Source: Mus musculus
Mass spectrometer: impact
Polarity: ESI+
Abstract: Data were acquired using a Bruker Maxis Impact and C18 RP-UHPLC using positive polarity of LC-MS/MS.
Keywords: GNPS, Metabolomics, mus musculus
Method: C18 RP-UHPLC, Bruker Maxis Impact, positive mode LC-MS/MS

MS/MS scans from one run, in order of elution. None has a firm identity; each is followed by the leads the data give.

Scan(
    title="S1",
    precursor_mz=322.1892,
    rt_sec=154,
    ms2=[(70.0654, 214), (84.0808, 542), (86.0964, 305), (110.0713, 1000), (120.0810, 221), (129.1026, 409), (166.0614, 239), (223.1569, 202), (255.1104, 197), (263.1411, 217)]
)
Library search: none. No confident formula. Low-mass fragments fit 86.0964 C5H12N+, 84.0808 C5H10N+, 70.0654 C4H8N+.

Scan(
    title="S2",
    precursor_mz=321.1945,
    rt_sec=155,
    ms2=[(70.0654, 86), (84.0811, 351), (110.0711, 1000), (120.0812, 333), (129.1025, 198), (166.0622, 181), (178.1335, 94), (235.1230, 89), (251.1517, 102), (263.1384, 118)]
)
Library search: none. Formula candidates: C21H25N2O+ (78% of fragment height). Assuming C21H25N2O+: fragment formulas: 263.1384 C19H19O+, 251.1517 C17H19N2+, 235.1230 C16H15N2+, 166.0622 C12H8N+, 84.0811 C5H10N+, 70.0654 C4H8N+.

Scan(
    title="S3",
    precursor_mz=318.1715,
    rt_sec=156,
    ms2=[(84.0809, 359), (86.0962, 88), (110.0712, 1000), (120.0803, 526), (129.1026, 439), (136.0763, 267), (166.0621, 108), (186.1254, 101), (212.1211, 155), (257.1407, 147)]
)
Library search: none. No confident formula. Low-mass fragments fit 86.0962 C5H12N+, 84.0809 C5H10N+.

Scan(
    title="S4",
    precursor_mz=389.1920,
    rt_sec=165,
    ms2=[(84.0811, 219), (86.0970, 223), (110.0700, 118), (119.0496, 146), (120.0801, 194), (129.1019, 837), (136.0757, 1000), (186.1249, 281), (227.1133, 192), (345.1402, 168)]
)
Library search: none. No confident formula. Low-mass fragments fit 86.0970 C5H12N+, 84.0811 C5H10N+.

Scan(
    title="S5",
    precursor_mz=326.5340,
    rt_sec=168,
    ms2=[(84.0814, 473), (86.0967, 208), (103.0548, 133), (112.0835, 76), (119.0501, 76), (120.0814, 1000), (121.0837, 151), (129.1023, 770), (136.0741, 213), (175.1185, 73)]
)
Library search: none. No confident formula. Low-mass fragments fit 86.0967 C5H12N+, 84.0814 C5H10N+.

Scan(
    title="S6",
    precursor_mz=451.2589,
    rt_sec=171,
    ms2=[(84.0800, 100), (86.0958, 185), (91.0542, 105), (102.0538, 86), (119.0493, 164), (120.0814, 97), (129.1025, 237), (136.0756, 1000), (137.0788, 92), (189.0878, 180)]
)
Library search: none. No confident formula. Low-mass fragments fit 102.0538 C4H8NO2+, 91.0542 C7H7+, 86.0958 C5H12N+, 84.0800 C5H10N+.

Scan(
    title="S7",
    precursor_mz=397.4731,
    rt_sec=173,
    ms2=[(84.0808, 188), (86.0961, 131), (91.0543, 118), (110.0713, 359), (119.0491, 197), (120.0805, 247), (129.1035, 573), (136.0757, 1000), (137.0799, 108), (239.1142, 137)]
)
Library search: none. No confident formula. Low-mass fragments fit 91.0543 C7H7+, 86.0961 C5H12N+, 84.0808 C5H10N+.

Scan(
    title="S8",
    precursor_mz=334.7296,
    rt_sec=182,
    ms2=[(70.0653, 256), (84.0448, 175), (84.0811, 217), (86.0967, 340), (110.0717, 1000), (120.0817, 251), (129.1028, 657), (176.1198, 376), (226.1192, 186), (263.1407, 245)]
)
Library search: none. No confident formula. Low-mass fragments fit 86.0967 C5H12N+, 84.0811 C5H10N+, 84.0448 C4H6NO+, 70.0653 C4H8N+.

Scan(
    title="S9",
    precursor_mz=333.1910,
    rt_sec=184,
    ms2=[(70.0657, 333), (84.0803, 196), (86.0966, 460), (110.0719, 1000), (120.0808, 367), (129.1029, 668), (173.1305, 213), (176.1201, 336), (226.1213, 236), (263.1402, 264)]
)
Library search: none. No confident formula. Low-mass fragments fit 86.0966 C5H12N+, 84.0803 C5H10N+, 70.0657 C4H8N+.

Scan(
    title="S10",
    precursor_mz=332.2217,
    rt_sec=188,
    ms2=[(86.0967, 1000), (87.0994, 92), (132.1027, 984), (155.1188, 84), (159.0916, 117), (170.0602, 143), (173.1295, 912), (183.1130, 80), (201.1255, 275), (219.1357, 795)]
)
Tentative composition C20H30NO3+. The call may need more than this one scan.
Peaks:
- 86.0967: C5H12N+
- 173.1295: C13H17+ (C7H13NO3 lost)
- 201.1255: C14H17O+ (C6H13NO2 lost)
- 219.1357: C14H19O2+ (C6H11NO lost)

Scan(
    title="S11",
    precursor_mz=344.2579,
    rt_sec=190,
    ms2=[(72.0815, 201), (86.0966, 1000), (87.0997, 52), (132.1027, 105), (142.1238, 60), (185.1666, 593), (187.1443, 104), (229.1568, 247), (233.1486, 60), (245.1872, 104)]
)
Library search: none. No confident formula. Low-mass fragments fit 86.0966 C5H12N+, 72.0815 C4H10N+.

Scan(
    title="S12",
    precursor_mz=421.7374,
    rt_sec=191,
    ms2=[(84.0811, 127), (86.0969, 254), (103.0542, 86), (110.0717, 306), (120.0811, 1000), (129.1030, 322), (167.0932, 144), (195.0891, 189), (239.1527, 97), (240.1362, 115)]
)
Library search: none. No confident formula. Low-mass fragments fit 103.0542 C8H7+, 86.0969 C5H12N+, 84.0811 C5H10N+.

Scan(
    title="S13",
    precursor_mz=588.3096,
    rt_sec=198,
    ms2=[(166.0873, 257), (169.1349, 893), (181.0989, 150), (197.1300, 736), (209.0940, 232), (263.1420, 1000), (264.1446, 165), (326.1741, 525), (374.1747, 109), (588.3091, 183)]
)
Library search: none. No confident formula.

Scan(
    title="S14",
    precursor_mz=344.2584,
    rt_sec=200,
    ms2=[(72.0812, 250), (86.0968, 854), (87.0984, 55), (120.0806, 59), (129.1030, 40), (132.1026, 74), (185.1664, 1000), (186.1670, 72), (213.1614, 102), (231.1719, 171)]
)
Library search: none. No confident formula. Low-mass fragments fit 86.0968 C5H12N+, 72.0812 C4H10N+.

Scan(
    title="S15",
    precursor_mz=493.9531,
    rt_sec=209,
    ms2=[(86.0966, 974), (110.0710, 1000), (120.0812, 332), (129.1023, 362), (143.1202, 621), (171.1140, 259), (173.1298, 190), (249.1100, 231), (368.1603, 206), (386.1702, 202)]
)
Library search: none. No confident formula. Low-mass fragments fit 86.0966 C5H12N+.
